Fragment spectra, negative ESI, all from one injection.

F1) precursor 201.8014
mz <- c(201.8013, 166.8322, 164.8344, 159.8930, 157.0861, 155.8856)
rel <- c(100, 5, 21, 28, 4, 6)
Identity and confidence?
Likely inorganic or metal-containing ion. Eluted at 30.1 min. Collision energy 21.5.

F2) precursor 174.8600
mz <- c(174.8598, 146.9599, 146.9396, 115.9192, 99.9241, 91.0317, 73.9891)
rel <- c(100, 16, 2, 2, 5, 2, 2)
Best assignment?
Likely inorganic or metal-containing ion. A better scan would help confirm this. Eluted at 30.1 min. Collision energy 21.5.

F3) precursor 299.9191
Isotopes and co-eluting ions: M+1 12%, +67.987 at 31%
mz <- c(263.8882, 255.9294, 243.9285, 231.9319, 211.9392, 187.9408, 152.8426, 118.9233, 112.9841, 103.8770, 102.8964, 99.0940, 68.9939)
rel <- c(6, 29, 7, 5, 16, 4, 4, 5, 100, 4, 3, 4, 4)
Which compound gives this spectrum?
Likely inorganic or metal-containing ion. Eluted at 30.1 min. Collision energy 21.5.

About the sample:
Species: Solanum lycopersicum
MS platform: Thermo Q Exactive Plus Orbitrap
Sample: strain: Moneymaker; material: roots; method: C30 reversed phase, negative mode; treatment: control (no waterlogging); extract: isopropanol/chloroform/methanol lipid extraction; chromatography: Reversed phase; Thermo Accucore C30 (150 x 2.1mm,2.6um)
Dataset: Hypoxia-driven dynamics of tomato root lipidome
